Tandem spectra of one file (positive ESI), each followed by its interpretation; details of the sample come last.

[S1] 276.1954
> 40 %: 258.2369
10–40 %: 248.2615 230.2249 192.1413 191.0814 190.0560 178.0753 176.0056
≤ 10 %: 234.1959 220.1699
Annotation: Tentative composition C17H26NO2+. Some main peaks are unassigned, so the spectrum may be mixed. RT 80.8 min. CE 35.

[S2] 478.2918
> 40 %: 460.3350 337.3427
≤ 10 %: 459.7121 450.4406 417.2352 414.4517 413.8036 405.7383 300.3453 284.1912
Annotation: Tentative composition C23H45NO7P+. This scan alone may not settle the call. Some main peaks are unassigned, so the spectrum may be mixed. RT 80.0 min. CE 35.

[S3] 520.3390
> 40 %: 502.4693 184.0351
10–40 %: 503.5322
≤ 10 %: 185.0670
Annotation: Tentative composition C26H51NO7P+. This scan alone may not settle the call. RT 81.1 min. CE 35.

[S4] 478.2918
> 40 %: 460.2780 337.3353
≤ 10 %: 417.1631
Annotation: Tentative composition C23H45NO7P+. This scan alone may not settle the call. RT 79.8 min. CE 35.

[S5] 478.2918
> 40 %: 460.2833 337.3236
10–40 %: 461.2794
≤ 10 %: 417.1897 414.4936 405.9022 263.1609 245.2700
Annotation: Tentative composition C23H45NO7P+. This scan alone may not settle the call. Some main peaks are unassigned, so the spectrum may be mixed. RT 79.8 min. CE 35.

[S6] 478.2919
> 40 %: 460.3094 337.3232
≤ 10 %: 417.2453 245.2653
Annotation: Tentative composition C23H45NO7P+. This scan alone may not settle the call. Some main peaks are unassigned, so the spectrum may be mixed. RT 79.9 min. CE 35.

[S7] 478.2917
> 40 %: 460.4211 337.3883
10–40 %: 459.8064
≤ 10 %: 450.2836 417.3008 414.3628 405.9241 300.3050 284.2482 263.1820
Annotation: Tentative composition C23H45NO7P+. This scan alone may not settle the call. Some main peaks are unassigned, so the spectrum may be mixed. RT 80.0 min. CE 35.

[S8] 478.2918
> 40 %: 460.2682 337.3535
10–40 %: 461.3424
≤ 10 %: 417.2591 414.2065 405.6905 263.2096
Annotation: Tentative composition C23H45NO7P+. This scan alone may not settle the call. Some main peaks are unassigned, so the spectrum may be mixed. RT 79.8 min. CE 35.

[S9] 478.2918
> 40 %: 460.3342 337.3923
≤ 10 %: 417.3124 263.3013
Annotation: Tentative composition C23H45NO7P+. This scan alone may not settle the call. Some main peaks are unassigned, so the spectrum may be mixed. RT 79.8 min. CE 35.

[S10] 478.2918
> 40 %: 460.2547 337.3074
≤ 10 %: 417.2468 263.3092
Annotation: Tentative composition C23H45NO7P+. This scan alone may not settle the call. RT 79.8 min. CE 35.

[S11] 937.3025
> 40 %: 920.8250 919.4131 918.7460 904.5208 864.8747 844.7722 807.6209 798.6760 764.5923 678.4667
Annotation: Tentative composition C36H57O28+. Some main peaks are unassigned, so the spectrum may be mixed. RT 80.2 min. CE 35.

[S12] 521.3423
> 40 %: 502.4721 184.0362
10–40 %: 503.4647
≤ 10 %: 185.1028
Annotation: Tentative composition C26H51NO7P+. What was isolated is the M+1 isotope of that ion. RT 81.2 min. CE 35.

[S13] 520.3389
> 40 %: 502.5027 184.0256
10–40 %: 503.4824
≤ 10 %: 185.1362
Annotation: Tentative composition C26H51NO7P+. This scan alone may not settle the call. RT 81.1 min. CE 35.

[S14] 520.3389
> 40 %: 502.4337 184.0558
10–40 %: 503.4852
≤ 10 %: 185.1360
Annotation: Tentative composition C26H51NO7P+. This scan alone may not settle the call. Some main peaks are unassigned, so the spectrum may be mixed. RT 81.2 min. CE 35.

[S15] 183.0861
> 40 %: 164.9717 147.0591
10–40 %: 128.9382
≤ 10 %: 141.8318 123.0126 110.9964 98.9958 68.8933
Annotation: Tentative composition C6H15O6+. Some main peaks are unassigned, so the spectrum may be mixed. RT 81.2 min. CE 35.

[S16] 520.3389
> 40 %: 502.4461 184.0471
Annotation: Tentative composition C26H51NO7P+. This scan alone may not settle the call. Some main peaks are unassigned, so the spectrum may be mixed. RT 81.0 min. CE 35.

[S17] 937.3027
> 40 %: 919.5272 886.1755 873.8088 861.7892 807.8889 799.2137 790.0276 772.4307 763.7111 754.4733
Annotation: Tentative composition C36H57O28+. Some main peaks are unassigned, so the spectrum may be mixed. RT 80.3 min. CE 35.

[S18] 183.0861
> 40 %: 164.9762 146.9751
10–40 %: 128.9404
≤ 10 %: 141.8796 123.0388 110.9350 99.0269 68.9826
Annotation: Likely inorganic or metal-containing ion. RT 81.2 min. CE 35.

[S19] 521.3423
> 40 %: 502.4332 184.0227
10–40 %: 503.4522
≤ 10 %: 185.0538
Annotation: Tentative composition C26H51NO7P+. What was isolated is the M+1 isotope of that ion. RT 81.2 min. CE 35.

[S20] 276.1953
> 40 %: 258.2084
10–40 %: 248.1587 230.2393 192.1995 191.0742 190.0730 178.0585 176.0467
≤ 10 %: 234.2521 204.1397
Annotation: Tentative composition C17H26NO2+. Some main peaks are unassigned, so the spectrum may be mixed. RT 80.9 min. CE 35.

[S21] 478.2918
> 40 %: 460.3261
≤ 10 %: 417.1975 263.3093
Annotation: Tentative composition C23H45NO7P+. This scan alone may not settle the call. Some main peaks are unassigned, so the spectrum may be mixed. RT 79.8 min. CE 35.

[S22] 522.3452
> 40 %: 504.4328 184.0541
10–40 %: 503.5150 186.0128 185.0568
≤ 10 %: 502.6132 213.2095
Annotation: Tentative composition C26H51NO7P+. What was isolated is the M+2 isotope of that ion. RT 81.2 min. CE 35.

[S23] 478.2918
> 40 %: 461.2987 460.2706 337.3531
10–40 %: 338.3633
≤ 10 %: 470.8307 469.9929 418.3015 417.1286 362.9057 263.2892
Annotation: Tentative composition C23H45NO7P+. This scan alone may not settle the call. Some main peaks are unassigned, so the spectrum may be mixed. RT 79.9 min. CE 35.

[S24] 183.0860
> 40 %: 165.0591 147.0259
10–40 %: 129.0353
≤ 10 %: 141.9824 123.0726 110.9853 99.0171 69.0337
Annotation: Likely inorganic or metal-containing ion. This scan alone may not settle the call. The spectrum may be mixed. RT 81.1 min. CE 35.

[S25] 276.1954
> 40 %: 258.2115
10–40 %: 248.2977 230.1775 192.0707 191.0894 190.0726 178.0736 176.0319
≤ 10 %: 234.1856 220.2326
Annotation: Tentative composition C17H26NO2+. Some main peaks are unassigned, so the spectrum may be mixed. RT 80.6 min. CE 35.

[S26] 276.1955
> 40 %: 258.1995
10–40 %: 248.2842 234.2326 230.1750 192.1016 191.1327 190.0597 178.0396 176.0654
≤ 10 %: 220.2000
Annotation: Tentative composition C17H26NO2+. Some main peaks are unassigned, so the spectrum may be mixed. RT 80.5 min. CE 35.

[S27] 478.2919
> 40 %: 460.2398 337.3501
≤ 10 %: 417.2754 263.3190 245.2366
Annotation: Tentative composition C23H45NO7P+. This scan alone may not settle the call. Some main peaks are unassigned, so the spectrum may be mixed. RT 79.9 min. CE 35.

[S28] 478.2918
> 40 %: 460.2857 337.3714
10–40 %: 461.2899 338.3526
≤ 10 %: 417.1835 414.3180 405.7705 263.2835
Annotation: Tentative composition C23H45NO7P+. This scan alone may not settle the call. RT 79.8 min. CE 35.

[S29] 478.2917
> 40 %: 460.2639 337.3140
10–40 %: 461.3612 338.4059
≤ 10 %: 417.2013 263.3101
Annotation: Tentative composition C23H45NO7P+. This scan alone may not settle the call. Some main peaks are unassigned, so the spectrum may be mixed. RT 79.7 min. CE 35.

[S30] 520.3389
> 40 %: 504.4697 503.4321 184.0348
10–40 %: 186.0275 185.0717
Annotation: Tentative composition C26H51NO7P+. This scan alone may not settle the call. Some main peaks are unassigned, so the spectrum may be mixed. RT 81.2 min. CE 35.

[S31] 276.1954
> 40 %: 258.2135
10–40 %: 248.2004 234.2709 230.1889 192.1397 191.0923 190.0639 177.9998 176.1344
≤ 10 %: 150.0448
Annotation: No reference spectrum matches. No confident formula. Losses from the precursor: CO to 248.2004, CH2O2 to 230.1889. RT 80.6 min. CE 35.

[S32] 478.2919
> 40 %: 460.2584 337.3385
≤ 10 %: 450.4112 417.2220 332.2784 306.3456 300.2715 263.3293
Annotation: Tentative composition C23H45NO7P+. This scan alone may not settle the call. RT 80.0 min. CE 35.

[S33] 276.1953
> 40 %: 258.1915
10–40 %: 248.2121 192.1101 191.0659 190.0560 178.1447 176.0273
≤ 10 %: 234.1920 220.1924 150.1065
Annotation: Tentative composition C17H26NO2+. Some main peaks are unassigned, so the spectrum may be mixed. RT 80.7 min. CE 35.

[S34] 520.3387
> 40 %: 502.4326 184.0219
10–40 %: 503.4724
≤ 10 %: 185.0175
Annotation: Tentative composition C26H51NO7P+. This scan alone may not settle the call. Some main peaks are unassigned, so the spectrum may be mixed. RT 81.3 min. CE 35.

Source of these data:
Listed for the study as a whole: Petroselinum crispum, blank sample
MS platform: LTQ-FT (Thermo Fisher Scientific)
Sample metadata: treatment: cultivation shelf grown, 34S labeled; cultivar: Paramount; tissue: root
Title: LC-MS analysis of parsley
